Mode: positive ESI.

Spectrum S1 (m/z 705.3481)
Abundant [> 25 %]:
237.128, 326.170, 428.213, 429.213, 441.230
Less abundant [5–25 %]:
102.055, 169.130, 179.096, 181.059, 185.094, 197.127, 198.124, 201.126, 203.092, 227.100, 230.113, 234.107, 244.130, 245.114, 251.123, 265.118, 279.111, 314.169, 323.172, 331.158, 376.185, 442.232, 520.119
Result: Low-mass fragments fit 102.055 C4H8NO2+. Formula: undetermined. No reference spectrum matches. Observed at 180 s.

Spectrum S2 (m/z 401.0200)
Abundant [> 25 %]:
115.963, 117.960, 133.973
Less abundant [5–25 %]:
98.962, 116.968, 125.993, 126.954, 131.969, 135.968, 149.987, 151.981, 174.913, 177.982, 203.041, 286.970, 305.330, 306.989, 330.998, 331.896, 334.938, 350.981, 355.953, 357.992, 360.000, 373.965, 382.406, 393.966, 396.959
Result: Likely inorganic or metal-containing ion. This scan alone may not settle the call. Observed at 809 s.

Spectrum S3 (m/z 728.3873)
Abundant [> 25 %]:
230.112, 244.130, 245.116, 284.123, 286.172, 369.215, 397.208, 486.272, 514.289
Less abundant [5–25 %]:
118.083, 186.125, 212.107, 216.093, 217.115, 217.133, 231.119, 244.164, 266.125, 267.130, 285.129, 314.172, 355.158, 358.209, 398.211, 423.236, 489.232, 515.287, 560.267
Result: Tentative composition C32H54N7O12+. Observed at 198 s.

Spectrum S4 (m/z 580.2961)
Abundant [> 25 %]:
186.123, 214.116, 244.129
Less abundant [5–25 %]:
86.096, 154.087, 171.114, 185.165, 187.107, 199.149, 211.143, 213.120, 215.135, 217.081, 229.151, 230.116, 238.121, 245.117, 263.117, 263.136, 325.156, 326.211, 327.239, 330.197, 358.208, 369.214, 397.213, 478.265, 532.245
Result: Low-mass fragments fit 86.096 C5H12N+. Formula: undetermined. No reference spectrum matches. Observed at 214 s.

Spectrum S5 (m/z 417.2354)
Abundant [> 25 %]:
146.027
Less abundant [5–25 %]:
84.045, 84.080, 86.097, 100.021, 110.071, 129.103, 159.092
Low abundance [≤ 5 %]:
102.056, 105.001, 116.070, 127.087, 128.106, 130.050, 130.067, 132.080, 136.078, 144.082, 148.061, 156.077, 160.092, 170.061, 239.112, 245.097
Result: Low-mass fragments fit 86.097 C5H12N+, 84.080 C5H10N+, 84.045 C4H6NO+. Formula: undetermined. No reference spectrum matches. Observed at 148 s.

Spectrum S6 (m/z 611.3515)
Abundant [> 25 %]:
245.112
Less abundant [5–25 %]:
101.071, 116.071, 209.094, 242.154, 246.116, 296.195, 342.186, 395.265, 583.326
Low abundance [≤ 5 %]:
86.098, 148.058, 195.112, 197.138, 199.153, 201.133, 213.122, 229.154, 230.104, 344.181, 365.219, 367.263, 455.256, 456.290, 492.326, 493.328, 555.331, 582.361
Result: Low-mass fragments fit 116.071 C5H10NO2+, 101.071 C4H9N2O+. Formula: undetermined. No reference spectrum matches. Observed at 248 s.

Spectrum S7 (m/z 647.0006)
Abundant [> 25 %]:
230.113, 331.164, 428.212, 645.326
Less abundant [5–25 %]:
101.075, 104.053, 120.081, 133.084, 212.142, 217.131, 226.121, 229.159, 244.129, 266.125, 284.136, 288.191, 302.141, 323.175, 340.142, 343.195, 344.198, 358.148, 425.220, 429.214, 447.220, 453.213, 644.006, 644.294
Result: Formula: undetermined. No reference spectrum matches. Observed at 204 s.

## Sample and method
Mass spectrometer: maXis
Sample: time: 24 h; setting: bioreactor; treatment: Glycocholic acid
Data set: Bile Acid Bioreactor Samples
